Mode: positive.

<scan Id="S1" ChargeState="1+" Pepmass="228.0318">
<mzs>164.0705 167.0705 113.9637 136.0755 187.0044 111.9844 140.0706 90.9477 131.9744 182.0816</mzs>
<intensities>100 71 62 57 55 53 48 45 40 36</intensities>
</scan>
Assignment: Probably not a sample metabolite as such: iron adduct ion, FeC8H14NO3+. (p = 0.81). Elutes at 42 s.

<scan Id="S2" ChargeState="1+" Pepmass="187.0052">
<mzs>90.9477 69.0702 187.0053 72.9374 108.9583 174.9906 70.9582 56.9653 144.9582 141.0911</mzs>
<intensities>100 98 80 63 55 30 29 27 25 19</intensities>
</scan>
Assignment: Probably not a sample metabolite as such: iron adduct ion, FeC6H11O3+. (p = 0.90). Elutes at 43 s.

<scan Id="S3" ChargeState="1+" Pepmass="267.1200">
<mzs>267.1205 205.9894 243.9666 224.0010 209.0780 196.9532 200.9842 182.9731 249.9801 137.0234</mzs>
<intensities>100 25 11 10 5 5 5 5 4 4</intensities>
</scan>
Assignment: Tentative composition C12H20NaO5+. A better scan would help confirm this. Elutes at 40 s.

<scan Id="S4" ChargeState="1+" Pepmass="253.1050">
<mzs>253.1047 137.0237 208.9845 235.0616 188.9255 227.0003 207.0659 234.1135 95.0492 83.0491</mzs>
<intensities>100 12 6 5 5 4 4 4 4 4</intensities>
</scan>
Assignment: Small ions: 95.0492 C6H7O+, 83.0491 C5H7O+. Elutes at 40 s.

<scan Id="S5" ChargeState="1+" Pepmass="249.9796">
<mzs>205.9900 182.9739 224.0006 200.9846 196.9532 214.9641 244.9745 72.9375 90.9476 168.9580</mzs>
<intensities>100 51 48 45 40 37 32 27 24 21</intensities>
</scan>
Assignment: Reads as inorganic or metal-containing ion. (p = 0.80). Elutes at 42 s.

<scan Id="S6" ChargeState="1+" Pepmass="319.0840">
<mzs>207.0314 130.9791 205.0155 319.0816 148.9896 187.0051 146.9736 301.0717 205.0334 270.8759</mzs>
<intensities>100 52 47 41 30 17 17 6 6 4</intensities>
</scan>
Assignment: Probably not a sample metabolite as such: iron adduct ion, FeC12H23O6+. (p = 0.56). Elutes at 39 s.

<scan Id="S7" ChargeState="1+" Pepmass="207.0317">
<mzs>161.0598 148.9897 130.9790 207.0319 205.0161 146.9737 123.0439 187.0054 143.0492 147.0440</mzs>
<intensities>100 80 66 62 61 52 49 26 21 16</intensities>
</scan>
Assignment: Probably not a sample metabolite as such: iron adduct ion, FeC6H15O4+. (p = 0.92). Elutes at 39 s.

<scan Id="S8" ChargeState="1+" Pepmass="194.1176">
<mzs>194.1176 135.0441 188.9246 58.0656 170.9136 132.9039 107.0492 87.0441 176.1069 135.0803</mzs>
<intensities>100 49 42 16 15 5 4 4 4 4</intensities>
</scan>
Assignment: Tentatively (4-carboxyphenyl)methyl-trimethylazanium, C[N+](C)(C)Cc1ccc(C(=O)O)cc1 or a related isomer (C11H16NO2, [M]+). (p = 0.51). Elutes at 38 s.
Ranked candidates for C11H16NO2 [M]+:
(4-carboxyphenyl)methyl-trimethylazanium, C[N+](C)(C)Cc1ccc(C(=O)O)cc1 (0.49)
(3-carboxyphenyl)methyl-trimethylazanium, C[N+](C)(C)Cc1cccc(C(=O)O)c1 (0.03)
none of these (0.48)
Peak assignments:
194.1176: C11H16NO2+ precursor
176.1069: C11H14NO+ (loss of H2O)
135.0803: C9H11O+ (loss of C2H5NO)
135.0441: C8H7O2+ (loss of C3H9N)
107.0492: C7H7O+ (loss of C4H9NO)
87.0441: C4H7O2+ (loss of C7H9N)
58.0656: C3H8N+ (loss of C8H8O2)

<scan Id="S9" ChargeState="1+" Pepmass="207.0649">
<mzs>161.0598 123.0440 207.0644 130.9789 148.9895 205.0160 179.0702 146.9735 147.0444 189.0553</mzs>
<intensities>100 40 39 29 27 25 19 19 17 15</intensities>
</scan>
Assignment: Ion C11H11O4+, likely [M+H]+ of C11H10O4; structure open. (p = 0.75). Elutes at 39 s.
Peak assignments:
207.0644: C11H11O4+ precursor
189.0553: C11H9O3+ (loss of H2O)
179.0702: C10H11O3+ (loss of CO)
161.0598: C10H9O2+ (loss of CH2O2)
147.0444: C9H7O2+ (loss of C2H4O2)
123.0440: C7H7O2+ (loss of C4H4O2)

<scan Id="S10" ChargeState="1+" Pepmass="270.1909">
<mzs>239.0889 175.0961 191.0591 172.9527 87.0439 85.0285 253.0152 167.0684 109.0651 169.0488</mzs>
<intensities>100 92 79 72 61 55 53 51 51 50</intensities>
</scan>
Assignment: Tentative composition C12H24N5O2+. A better scan would help confirm this. Elutes at 38 s.

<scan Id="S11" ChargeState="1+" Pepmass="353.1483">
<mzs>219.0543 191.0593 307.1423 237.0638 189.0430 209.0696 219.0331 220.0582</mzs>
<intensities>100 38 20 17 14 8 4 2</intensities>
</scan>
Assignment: Candidate ion formulas, none certain: C12H25N4O6S+, score 0.21. Mass differences fit CH2O2 to 307.1423. Elutes at 37 s.

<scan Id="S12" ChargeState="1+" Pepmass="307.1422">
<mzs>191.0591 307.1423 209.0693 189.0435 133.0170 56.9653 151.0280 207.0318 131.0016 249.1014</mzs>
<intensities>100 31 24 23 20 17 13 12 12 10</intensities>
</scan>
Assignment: Probably not a sample metabolite as such: calcium adduct ion, CaC12H27O6+. (p = 0.89). Elutes at 37 s.

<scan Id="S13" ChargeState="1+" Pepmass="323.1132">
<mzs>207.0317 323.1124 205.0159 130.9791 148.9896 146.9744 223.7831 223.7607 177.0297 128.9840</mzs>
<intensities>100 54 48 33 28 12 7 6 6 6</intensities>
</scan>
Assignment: Reads as siloxane background ion. (p = 0.95). Elutes at 38 s.

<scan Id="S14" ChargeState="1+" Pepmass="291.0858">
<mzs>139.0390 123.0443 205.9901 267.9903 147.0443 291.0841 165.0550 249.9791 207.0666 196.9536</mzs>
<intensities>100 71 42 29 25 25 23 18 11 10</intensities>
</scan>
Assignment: Likely epicatechin, Oc1cc(O)c2c(c1)OC(c1ccc(O)c(O)c1)C(O)C2 (C15H14O6, [M+H]+). Class: Flavonoids. (p = 0.75). Elutes at 41 s.
Ranked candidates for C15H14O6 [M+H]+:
epicatechin, Oc1cc(O)c2c(c1)OC(c1ccc(O)c(O)c1)C(O)C2 (0.75)
Oc1cc(O)c(CC2OC2c2ccc(O)c(O)c2)c(O)c1 (0.03)
none of these (0.22)
Peak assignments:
291.0841: C15H15O6+ precursor
165.0550: C9H9O3+ (loss of C6H6O3)
147.0443: C9H7O2+ (loss of C6H8O4)
139.0390: C7H7O3+ (loss of C8H8O3)
123.0443: C7H7O2+ (loss of C8H8O4)

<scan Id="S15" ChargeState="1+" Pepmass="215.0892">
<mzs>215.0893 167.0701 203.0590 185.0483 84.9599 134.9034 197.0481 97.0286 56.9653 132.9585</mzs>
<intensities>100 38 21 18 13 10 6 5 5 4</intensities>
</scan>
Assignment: Tentative composition C8H16NaO5+. A better scan would help confirm this. Elutes at 38 s.

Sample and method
Instrument: Q Exactive
Study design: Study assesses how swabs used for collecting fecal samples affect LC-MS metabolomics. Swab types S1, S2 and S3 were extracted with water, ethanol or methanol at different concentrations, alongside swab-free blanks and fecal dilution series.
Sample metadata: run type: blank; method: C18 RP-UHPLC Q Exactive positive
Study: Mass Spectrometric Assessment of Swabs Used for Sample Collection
Tags: Swab, metabolomics, GNPS, feces
Accession: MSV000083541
